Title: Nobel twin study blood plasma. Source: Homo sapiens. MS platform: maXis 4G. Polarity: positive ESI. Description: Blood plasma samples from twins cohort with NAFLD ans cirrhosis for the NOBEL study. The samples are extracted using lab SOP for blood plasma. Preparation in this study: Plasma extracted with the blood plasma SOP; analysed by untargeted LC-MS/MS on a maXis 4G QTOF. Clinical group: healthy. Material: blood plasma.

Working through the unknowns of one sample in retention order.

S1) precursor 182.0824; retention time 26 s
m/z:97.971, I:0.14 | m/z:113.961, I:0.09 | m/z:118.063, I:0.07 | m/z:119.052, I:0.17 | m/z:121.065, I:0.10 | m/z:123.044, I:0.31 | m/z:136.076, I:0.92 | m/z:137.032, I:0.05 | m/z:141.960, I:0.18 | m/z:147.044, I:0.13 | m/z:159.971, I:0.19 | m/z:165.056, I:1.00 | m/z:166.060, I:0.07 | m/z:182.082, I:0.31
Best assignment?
Mass differences fit NH3 to 165.056, CH2O2 to 136.076. Ranked ion formulas (unconfirmed): C9H12NO3+ (53% of fragment height). If right, neutral C9H11NO3, [M+H]+. Under C9H12NO3+: main product ions: 165.056 C9H9O3+, 147.044 C9H7O2+, 136.076 C8H10NO+, 123.044 C7H7O2+, 121.065 C8H9O+. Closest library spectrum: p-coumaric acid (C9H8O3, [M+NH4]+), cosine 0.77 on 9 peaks; too weak to name it.

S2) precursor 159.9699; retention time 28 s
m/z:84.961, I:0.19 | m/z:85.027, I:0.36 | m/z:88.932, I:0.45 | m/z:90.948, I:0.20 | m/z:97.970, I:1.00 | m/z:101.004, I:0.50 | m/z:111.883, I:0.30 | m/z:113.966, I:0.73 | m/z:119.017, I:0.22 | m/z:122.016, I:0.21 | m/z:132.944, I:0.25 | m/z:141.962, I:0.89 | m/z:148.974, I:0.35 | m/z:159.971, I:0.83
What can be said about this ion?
Tentative composition C4H2NO4S+.

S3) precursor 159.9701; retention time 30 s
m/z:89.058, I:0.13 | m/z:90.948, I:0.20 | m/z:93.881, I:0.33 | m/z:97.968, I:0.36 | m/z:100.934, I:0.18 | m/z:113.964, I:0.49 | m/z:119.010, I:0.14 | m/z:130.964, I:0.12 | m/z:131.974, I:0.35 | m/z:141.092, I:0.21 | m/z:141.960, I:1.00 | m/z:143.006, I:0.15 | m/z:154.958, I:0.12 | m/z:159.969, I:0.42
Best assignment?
Tentative composition C4H2NO4S+. A better scan would help confirm this.

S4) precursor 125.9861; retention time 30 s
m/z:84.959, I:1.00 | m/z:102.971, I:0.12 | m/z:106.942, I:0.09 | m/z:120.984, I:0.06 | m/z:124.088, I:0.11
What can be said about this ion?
Reads as inorganic or metal-containing ion. (p = 0.65)

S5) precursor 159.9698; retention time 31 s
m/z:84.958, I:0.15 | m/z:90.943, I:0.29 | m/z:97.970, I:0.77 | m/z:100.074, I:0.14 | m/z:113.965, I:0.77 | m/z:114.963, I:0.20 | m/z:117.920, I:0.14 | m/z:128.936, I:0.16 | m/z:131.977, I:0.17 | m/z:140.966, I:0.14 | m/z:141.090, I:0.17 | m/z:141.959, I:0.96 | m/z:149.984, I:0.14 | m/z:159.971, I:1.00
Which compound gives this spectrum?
Reads as inorganic or metal-containing ion. (p = 0.80)

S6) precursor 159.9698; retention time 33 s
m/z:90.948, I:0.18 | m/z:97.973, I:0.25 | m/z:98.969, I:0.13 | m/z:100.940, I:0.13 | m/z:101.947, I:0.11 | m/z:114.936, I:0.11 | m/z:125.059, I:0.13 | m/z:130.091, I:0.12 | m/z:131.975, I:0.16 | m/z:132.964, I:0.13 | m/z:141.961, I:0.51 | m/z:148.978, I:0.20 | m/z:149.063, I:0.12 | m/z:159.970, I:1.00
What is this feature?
Reads as inorganic or metal-containing ion. (p = 0.65)

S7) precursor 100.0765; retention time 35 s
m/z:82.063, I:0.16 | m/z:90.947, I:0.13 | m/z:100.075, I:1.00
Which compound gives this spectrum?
Composition C5H10NO+; not identified further. A better scan would help confirm this.

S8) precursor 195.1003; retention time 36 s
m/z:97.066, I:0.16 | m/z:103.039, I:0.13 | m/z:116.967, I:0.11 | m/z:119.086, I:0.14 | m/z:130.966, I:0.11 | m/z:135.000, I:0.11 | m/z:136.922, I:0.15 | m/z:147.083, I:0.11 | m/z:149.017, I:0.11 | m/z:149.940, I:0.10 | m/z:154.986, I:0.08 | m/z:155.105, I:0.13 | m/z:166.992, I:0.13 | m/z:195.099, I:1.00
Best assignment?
Tentative composition C9H16NaO3+. Another ion of the same compound would help confirm this.

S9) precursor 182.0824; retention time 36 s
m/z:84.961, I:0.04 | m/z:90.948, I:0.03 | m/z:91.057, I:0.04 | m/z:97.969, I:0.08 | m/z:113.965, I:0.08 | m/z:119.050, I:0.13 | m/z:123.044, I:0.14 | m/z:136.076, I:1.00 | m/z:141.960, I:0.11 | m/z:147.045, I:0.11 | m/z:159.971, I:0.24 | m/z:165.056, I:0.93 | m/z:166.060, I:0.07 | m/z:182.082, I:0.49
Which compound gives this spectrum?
Mass differences fit NH3 to 165.056, H2O + NH3 to 147.045, CH2O2 to 136.076. Ranked ion formulas (unconfirmed): C9H12NO3+ (48% of fragment height). If right, neutral C9H11NO3, [M+H]+. Under C9H12NO3+: fragment formulas: 165.056 C9H9O3+, 147.045 C9H7O2+, 136.076 C8H10NO+, 123.044 C7H7O2+, 119.050 C8H7O+. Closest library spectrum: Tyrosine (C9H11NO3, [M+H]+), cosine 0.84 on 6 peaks; too weak to name it.

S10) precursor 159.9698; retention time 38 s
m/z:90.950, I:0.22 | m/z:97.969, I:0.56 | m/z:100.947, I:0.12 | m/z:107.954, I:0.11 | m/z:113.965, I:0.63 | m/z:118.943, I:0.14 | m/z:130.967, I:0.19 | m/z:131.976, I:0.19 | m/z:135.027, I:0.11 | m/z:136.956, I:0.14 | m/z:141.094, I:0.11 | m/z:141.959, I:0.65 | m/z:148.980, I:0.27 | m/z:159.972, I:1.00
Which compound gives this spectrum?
Reads as inorganic or metal-containing ion. (p = 0.80)

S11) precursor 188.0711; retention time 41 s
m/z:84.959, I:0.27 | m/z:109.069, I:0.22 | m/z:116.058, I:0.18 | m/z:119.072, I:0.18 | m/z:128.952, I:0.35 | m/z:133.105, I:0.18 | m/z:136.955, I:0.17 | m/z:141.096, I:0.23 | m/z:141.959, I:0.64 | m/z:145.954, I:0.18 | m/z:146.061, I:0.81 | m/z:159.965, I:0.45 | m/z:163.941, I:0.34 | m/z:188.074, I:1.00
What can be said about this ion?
Mass differences fit C2H2O to 146.061. Fragments with one fitting formula: 119.072 C5H11O3+. No confident formula. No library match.

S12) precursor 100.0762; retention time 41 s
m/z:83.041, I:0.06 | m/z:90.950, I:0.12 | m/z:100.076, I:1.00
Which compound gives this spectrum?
Composition C5H10NO+; not identified further. A better scan would help confirm this.

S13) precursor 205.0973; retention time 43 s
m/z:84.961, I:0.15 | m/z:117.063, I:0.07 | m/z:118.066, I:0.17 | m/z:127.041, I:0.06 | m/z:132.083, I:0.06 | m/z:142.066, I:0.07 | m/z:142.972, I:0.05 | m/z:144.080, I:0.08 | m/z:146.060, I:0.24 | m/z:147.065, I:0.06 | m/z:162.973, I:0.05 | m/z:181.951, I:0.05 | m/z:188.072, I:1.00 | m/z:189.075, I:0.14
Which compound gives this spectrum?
[M+H]+ of C11H12N2O2; best candidate, uncertain: 2-(1H-indol-3-ylmethylamino)acetic acid, O=C(O)CNCc1c[nH]c2ccccc12. (p = 0.63).
Peak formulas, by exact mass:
  m/z 118.066 C8H8N+
  m/z 142.066 C10H8N+
  m/z 146.060 C9H8NO+
  m/z 188.072 C11H10NO2+
Candidates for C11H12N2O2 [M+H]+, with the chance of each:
  2-(1H-indol-3-ylmethylamino)acetic acid, O=C(O)CNCc1c[nH]c2ccccc12 0.63
  Tryptophan, NC(Cc1c[nH]c2ccccc12)C(=O)O 0.10
  not listed 0.27

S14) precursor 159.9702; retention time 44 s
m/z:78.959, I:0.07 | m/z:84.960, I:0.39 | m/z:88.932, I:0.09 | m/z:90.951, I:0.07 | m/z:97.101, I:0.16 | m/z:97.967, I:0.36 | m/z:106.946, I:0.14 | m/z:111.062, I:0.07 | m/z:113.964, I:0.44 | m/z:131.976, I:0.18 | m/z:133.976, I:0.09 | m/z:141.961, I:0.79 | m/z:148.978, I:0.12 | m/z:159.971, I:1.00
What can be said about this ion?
Tentative composition C4H2NO4S+. A better scan would help confirm this.

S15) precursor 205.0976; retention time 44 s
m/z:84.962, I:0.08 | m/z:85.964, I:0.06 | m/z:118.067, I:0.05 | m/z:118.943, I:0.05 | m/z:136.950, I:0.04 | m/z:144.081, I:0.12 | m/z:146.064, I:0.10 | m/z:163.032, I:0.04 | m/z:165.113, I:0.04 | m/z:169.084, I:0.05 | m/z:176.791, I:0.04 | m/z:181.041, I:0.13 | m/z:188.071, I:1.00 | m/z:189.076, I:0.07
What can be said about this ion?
Likely formula C11H12N2O2 ([M+H]+, ion C11H13N2O2+). (p = 0.81).
Peak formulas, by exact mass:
  m/z 144.081 C10H10N+
  m/z 188.071 C11H10NO2+
Candidates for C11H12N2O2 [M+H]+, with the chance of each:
  2-(1H-indol-3-ylmethylamino)acetic acid, O=C(O)CNCc1c[nH]c2ccccc12 0.21
  Tryptophan, NC(Cc1c[nH]c2ccccc12)C(=O)O 0.12
  not listed 0.67

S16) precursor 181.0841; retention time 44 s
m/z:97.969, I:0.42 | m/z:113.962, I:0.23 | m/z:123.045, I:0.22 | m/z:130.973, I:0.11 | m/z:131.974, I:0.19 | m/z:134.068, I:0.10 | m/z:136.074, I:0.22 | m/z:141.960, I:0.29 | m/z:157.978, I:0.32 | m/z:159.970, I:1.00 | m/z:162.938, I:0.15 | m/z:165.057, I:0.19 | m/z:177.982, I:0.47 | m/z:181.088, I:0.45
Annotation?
Reads as inorganic or metal-containing ion. A better scan would help confirm this. (p = 0.78)

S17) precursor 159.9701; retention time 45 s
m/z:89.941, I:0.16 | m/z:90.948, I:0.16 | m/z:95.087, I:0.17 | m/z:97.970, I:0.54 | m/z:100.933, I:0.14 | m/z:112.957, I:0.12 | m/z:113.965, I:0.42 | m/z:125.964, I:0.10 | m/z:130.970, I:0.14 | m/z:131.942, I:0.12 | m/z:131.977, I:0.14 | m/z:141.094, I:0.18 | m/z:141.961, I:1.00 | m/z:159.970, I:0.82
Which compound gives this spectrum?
Tentative composition C4H2NO4S+. A better scan would help confirm this.

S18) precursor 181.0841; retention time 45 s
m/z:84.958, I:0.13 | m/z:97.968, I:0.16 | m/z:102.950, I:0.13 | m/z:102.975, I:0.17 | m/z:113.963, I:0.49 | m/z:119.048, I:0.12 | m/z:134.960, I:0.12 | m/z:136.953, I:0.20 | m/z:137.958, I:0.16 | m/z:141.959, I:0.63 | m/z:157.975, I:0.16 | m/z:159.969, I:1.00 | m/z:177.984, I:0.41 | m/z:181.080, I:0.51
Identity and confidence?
Reads as inorganic or metal-containing ion. A better scan would help confirm this. (p = 0.78)

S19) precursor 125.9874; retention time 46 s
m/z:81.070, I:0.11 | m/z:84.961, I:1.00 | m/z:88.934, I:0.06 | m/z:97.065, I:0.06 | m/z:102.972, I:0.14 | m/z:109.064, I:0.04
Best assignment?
Likely calcium adduct ion: CaC3H4NO2+. (p = 0.65)

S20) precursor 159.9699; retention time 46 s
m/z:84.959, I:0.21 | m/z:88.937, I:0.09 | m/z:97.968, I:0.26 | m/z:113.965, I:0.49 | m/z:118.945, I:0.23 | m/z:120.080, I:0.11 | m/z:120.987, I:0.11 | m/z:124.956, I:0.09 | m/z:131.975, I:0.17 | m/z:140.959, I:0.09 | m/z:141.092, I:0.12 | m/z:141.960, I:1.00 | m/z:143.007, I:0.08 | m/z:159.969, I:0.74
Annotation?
Reads as inorganic or metal-containing ion. (p = 0.80)

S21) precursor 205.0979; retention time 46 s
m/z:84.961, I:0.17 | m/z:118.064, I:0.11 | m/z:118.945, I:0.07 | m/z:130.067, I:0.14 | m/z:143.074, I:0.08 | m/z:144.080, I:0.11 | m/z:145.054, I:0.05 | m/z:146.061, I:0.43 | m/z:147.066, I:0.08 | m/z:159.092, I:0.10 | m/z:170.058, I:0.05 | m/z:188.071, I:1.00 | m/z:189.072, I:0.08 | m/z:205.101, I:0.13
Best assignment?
Likely formula C11H12N2O2 ([M+H]+, ion C11H13N2O2+). A better scan would help confirm this. (p = 0.75).
Peak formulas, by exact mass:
  m/z 146.061 C9H8NO+
  m/z 159.092 C10H11N2+
  m/z 188.071 C11H10NO2+
Candidates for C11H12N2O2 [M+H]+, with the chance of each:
  2-(1H-indol-3-ylmethylamino)acetic acid, O=C(O)CNCc1c[nH]c2ccccc12 0.19
  Tryptophan, NC(Cc1c[nH]c2ccccc12)C(=O)O 0.11
  not listed 0.70

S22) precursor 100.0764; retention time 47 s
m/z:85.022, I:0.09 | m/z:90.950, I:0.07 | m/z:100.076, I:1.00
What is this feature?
Tentative composition C5H10NO+. A better scan would help confirm this.

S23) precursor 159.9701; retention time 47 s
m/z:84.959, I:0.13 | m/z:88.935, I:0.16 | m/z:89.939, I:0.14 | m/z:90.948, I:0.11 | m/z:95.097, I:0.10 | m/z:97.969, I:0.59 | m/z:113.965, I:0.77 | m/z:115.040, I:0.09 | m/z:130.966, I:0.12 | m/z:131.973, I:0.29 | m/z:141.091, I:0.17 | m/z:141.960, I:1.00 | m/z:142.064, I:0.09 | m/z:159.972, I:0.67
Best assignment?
Reads as inorganic or metal-containing ion. (p = 0.80)

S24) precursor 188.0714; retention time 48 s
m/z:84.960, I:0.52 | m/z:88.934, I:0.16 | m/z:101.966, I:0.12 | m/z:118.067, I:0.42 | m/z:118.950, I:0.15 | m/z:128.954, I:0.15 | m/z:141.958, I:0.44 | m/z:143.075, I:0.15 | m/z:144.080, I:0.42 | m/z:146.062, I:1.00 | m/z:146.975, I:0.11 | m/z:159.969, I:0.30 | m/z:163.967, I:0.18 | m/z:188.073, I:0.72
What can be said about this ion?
Tentative composition C11H10NO2+. Much of the strong signal is not assigned to this ion.

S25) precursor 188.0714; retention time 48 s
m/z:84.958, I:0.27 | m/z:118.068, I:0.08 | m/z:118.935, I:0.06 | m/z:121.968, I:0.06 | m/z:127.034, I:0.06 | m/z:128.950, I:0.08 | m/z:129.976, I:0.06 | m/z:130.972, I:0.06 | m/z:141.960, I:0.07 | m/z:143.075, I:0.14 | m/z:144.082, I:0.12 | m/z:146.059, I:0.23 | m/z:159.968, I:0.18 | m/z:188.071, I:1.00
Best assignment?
Composition C11H10NO2+; not identified further. A better scan would help confirm this.

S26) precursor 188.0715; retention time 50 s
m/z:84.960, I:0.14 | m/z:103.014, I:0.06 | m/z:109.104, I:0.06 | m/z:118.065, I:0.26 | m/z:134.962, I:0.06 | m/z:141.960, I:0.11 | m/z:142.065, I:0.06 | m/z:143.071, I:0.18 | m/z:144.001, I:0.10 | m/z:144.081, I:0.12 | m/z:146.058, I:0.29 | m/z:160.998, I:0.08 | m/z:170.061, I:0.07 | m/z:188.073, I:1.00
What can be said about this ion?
Composition C11H10NO2+; not identified further.

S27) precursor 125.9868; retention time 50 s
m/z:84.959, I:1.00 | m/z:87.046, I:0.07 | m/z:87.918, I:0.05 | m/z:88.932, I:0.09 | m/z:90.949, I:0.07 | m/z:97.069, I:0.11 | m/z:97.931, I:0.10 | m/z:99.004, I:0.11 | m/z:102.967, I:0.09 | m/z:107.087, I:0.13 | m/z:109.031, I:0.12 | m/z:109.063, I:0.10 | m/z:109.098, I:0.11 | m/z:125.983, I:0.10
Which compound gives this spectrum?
Reads as inorganic or metal-containing ion. A better scan would help confirm this. (p = 0.78)

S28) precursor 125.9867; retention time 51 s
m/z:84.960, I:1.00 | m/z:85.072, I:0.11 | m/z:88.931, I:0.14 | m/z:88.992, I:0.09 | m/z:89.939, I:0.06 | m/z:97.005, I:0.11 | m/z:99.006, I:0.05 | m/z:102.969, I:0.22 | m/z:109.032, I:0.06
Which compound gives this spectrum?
Reads as inorganic or metal-containing ion. (p = 0.80)

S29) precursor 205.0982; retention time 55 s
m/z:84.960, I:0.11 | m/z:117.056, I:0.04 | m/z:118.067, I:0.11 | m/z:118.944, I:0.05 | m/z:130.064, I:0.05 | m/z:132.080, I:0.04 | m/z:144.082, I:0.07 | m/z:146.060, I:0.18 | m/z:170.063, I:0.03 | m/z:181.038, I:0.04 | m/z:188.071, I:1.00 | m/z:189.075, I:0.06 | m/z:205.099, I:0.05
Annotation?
Likely formula C11H12N2O2 ([M+H]+, ion C11H13N2O2+). A better scan would help confirm this. (p = 0.87).
Peak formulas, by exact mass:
  m/z 118.067 C8H8N+
  m/z 144.082 C10H10N+
  m/z 146.060 C9H8NO+
  m/z 188.071 C11H10NO2+
  m/z 205.099 C11H13N2O2+ precursor
Candidates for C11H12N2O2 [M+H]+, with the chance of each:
  Tryptophan, NC(Cc1c[nH]c2ccccc12)C(=O)O 0.32
  2-(1H-indol-3-ylmethylamino)acetic acid, O=C(O)CNCc1c[nH]c2ccccc12 0.10
  not listed 0.58
